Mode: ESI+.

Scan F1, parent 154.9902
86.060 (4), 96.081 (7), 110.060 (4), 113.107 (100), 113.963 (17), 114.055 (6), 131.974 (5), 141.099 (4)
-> Unassigned. Elutes at 0.7 min.

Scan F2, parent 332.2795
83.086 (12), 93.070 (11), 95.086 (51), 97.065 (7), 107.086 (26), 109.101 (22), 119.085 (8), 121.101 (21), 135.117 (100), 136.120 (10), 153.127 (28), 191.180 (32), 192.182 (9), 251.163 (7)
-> Likely formula C18H34O4 ([M+NH4]+, ion C18H38NO4+). (p = 0.87). Elutes at 0.5 min.
Peak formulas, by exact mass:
83.086: C6H11+
93.070: C7H9+
95.086: C7H11+
97.065: C6H9O+
107.086: C8H11+
109.101: C8H13+
119.085: C9H11+
121.101: C9H13+
135.117: C10H15+
153.127: C10H17O+
Chance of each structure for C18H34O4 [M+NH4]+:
CC(C)CC(C)(C#CC(C)(CC(C)C)OCCO)OCCO 0.29
none of these 0.71

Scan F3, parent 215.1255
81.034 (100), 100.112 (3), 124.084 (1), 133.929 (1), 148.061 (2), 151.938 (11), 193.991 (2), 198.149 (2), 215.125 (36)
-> Unknown. Elutes at 0.6 min.

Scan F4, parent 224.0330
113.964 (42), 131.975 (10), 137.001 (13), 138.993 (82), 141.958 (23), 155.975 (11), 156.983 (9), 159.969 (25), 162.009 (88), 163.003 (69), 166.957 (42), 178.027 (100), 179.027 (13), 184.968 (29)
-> Reads as iron adduct ion (FeC4H14N3O4+). (p = 0.83). Elutes at 4.2 min.

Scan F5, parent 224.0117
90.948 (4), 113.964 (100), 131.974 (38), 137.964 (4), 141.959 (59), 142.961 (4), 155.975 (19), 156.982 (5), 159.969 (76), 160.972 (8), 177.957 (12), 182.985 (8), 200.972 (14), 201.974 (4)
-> Reads as inorganic or metal-containing ion. (p = 0.80). Elutes at 0.7 min.

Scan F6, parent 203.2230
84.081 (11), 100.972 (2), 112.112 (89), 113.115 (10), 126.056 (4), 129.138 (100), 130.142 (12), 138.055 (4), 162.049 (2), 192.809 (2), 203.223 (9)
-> Likely Spermine, NCCCNCCCCNCCCN (C10H26N4, [M+H]+). Some main peaks are unassigned, so the spectrum may be mixed. Elutes at 8.2 min.

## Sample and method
Acquired on: Q Exactive
Run type: blank
Method: HILIC positive DDA Q Exactive
Data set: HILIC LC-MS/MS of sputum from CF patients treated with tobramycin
